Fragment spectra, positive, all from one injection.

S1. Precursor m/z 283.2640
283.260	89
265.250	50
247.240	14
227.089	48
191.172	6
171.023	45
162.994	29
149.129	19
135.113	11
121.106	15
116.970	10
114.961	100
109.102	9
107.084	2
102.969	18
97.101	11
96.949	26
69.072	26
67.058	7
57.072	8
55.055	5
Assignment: Small ions: 109.102 C8H13+, 97.101 C7H13+, 55.055 C4H7+. No formula scored well. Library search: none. Elutes at 3.2 min.

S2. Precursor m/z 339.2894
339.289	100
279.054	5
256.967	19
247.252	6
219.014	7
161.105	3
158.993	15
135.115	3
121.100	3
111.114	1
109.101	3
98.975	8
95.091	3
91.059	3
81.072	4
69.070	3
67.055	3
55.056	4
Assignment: Ion formula C21H39O3+; adduct and structure open. This scan alone may not settle the call. Elutes at 3.2 min.

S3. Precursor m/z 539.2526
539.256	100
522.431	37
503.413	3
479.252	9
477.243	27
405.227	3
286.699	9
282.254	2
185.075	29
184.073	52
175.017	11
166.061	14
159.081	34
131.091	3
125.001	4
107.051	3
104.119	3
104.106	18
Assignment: Small ions: 104.119 C4H14N3+, 104.106 C5H14NO+. No formula scored well. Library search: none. Elutes at 3.1 min.

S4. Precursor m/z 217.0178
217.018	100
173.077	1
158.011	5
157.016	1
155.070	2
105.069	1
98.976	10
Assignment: Likely iron adduct ion: FeC10H11NO+. Elutes at 3.1 min.

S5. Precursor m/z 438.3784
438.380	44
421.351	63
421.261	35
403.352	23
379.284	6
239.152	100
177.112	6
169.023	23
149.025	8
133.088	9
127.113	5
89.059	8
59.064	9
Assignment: Likely formula C23H48O6 ([M+NH4]+, ion C23H52NO6+). Elutes at 3.0 min.

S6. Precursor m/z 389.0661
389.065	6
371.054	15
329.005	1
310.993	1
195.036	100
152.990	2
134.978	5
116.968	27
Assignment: Possibly a dimer of the ion at 195.036. No formula scored well. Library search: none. Elutes at 3.0 min.

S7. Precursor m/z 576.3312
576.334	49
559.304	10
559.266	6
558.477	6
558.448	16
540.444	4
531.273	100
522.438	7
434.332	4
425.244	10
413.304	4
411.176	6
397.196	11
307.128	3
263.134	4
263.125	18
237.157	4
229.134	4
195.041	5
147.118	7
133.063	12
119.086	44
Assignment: Mass differences fit C2H7N to 531.273. Small ions: 119.086 C9H11+. No formula scored well. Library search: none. Elutes at 3.0 min.

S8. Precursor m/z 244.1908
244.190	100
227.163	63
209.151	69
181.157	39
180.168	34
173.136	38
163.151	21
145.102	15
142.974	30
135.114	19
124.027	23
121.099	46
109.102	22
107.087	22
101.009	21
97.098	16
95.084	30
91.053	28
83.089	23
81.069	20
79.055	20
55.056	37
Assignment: Ion formula C13H26NO3+; adduct and structure open. Elutes at 3.1 min.

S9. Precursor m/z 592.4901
592.482	18
575.465	100	C36H63O5+ (loss of NH3)
575.343	3
575.323	7
557.455	83	C36H61O4+ (loss of H2O + NH3)
547.466	3
539.439	31
534.345	8
521.433	11
511.458	4
431.338	5
403.348	6
365.273	4
321.222	4
291.238	3
279.232	30	C18H31O2+
277.213	5
215.178	3
195.037	3
162.131	3
131.092	4
95.088	3
Assignment: Ion formula probably C36H66NO5+. This scan alone may not settle the call. Elutes at 3.2 min.

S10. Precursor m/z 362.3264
362.327	8	C20H44NO4+ precursor
345.300	55	C20H41O4+ (loss of NH3)
327.290	100	C20H39O3+ (loss of H2O + NH3)
283.264	8	C18H35O2+ (loss of C2H9NO2)
271.264	6	C17H35O2+ (loss of C3H9NO2)
253.252	27	C17H33O+
235.243	2
137.133	2
123.117	2
109.102	3
97.102	2
95.086	4	C7H11+
85.103	3
83.087	2
81.071	2
71.087	4	C5H11+
67.056	1
57.072	5
Assignment: Probably MG 17:0, C20H40O4, as [M+NH4]+. Elutes at 3.2 min.

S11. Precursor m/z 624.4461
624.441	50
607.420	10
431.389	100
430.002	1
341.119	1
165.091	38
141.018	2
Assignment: Mass differences fit NH3 to 607.420. Candidate ion formulas, none certain: C35H62NO8+ (score 0.84, explains 95%). Top candidate: [M+NH4]+ of C35H58O8. Assuming C35H62NO8+: peaks explained: 607.420 C35H59O8+, 431.389 C29H51O2+, 165.091 C10H13O2+. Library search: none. Elutes at 3.2 min.

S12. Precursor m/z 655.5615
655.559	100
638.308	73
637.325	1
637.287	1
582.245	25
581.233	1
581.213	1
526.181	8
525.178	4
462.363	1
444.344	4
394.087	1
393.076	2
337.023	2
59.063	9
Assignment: Ion formula probably C38H75N2O6+. This ion alone may not settle the call. Elutes at 3.0 min.

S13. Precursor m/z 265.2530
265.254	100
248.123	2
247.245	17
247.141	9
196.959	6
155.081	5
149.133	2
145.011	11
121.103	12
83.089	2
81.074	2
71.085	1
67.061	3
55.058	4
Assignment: Ion formula C18H33O+; adduct and structure open. This scan alone may not settle the call. Elutes at 3.2 min.

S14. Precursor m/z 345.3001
345.302	22	C20H41O4+ precursor
328.078	7
327.290	100	C20H39O3+ (loss of H2O)
283.266	8
271.259	5
253.251	27
235.242	2
181.017	2
137.131	2
123.115	3
111.116	1
109.102	4
97.102	2
95.087	5	C7H11+
85.103	5
83.087	3
81.071	3
71.087	7
69.071	1
67.055	2
57.072	7
55.057	1
Assignment: Probably MG 17:0, C20H40O4, as [M+H]+. This scan alone may not settle the call. Elutes at 3.2 min.

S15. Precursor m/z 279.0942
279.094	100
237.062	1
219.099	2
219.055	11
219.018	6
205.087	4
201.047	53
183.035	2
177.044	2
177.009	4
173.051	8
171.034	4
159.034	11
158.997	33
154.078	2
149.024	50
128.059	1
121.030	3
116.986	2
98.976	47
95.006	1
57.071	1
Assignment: Triphenylphosphine oxide, O=P(c1ccccc1)(c1ccccc1)c1ccccc1 or a close isomer (C18H15OP, [M+H]+). Elutes at 3.2 min.

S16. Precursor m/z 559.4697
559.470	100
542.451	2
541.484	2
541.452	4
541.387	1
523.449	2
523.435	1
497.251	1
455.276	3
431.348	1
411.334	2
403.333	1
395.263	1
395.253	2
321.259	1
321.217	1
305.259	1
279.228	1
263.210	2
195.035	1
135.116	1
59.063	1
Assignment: Mass differences fit 2 H2O to 523.449. Small ions: 135.116 C10H15+. No formula scored well. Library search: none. Elutes at 3.1 min.

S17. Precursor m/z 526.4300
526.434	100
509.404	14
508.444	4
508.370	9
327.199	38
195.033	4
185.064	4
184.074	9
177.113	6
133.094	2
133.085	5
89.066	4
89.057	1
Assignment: Ion formula C27H60NO8+; adduct and structure open. This scan alone may not settle the call. Elutes at 3.0 min.

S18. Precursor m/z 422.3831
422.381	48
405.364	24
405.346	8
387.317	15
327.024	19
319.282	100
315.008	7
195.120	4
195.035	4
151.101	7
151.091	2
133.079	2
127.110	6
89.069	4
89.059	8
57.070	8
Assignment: Ion formula C23H52NO5+; adduct and structure open. This scan alone may not settle the call. Elutes at 3.0 min.

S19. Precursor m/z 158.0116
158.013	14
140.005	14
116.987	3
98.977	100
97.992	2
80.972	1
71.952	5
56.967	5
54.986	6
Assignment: Likely inorganic or metal-containing ion. Elutes at 3.2 min.

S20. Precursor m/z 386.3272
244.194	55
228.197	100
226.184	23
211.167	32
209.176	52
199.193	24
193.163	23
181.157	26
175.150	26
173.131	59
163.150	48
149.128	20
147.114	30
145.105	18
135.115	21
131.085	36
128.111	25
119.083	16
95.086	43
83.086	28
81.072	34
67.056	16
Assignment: Ion formula probably C22H44NO4+. This scan alone may not settle the call. Elutes at 3.1 min.

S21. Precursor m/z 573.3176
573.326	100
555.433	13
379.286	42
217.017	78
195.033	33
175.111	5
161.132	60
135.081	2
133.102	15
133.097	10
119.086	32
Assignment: Small ions: 133.102 C10H13+, 133.097 C5H13N2O2+, 119.086 C9H11+. No formula scored well. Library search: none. Elutes at 3.2 min.

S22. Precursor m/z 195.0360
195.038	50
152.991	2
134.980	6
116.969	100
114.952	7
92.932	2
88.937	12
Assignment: Likely inorganic or metal-containing ion. Elutes at 3.2 min.

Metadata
Organism or sample type: Homo sapiens
Sample metadata: material: fasted plasma; method: positive mode QTOF; clinical group: bipolar disorder (type I)
Data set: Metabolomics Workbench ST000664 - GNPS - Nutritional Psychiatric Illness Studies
